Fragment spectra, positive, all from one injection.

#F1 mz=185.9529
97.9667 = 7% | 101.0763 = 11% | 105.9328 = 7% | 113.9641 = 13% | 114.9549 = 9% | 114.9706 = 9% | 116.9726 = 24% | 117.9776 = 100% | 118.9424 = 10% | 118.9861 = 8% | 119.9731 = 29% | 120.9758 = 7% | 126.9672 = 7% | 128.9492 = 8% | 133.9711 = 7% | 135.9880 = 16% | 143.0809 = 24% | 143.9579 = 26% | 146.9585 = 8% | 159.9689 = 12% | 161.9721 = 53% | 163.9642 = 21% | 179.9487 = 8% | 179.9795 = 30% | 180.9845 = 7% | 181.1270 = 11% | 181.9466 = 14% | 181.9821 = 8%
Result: Likely inorganic or metal-containing ion. Confidence 0.65. Retention 675 s.

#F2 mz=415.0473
149.0597 = 100% [C9H9O2+] | 150.0600 = 11% | 168.9956 = 12% [C7H5O3S+] | 179.8966 = 7% | 183.1011 = 6% | 190.0275 = 9% | 224.8291 = 7% | 238.9651 = 8% | 239.0023 = 7% | 274.8941 = 9% | 283.0299 = 35% [C12H12ClN2O2S+ (loss of C3H4N2O4)] | 306.8925 = 10% | 307.8954 = 9% | 315.8977 = 8% | 333.0057 = 8% [C10H10ClN4O5S+ (loss of C5H6O)] | 337.0979 = 7% | 337.7125 = 7% | 356.8549 = 7% | 359.9629 = 7% | 367.8531 = 8% | 369.0464 = 7% | 372.8647 = 8% | 378.8410 = 9% | 381.3757 = 11% | 390.8359 = 7% | 393.4446 = 9% | 395.8109 = 8% | 415.0458 = 48% [precursor]
Result: Likely formula C15H15ClN4O6S ([M+H]+, ion C15H16ClN4O6S+). Confidence 0.74. Retention 733 s.
Chance of each structure for C15H15ClN4O6S [M+H]+: CCOC(=O)c1ccccc1S(=O)(=O)NC(=O)Nc1nc(Cl)cc(OC)n1: 0.47; not listed: 0.53

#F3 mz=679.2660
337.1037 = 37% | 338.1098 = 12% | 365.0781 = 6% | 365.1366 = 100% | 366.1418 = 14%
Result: Ranked ion formulas (unconfirmed): C27H43N4O16+, score 0.29. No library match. Retention 781 s.

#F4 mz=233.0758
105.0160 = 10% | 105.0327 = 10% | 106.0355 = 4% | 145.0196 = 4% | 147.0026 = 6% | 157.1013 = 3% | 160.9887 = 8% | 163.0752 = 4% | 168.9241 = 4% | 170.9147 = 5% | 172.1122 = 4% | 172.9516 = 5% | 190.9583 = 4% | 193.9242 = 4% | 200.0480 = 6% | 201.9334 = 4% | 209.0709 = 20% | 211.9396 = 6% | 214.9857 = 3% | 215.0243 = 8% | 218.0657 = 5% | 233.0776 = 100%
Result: Small ions: 157.1013 C12H13+. Formula: undetermined. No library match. Retention 763 s.

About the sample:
Species: Homo sapiens
Acquired on: maXis
Preparation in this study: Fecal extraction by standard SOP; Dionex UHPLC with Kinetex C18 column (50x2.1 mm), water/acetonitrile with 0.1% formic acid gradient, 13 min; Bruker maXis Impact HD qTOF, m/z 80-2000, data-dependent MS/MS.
Material: feces
Title: Danone fermentation study
Tags: fecal, fermentation, fermented foods
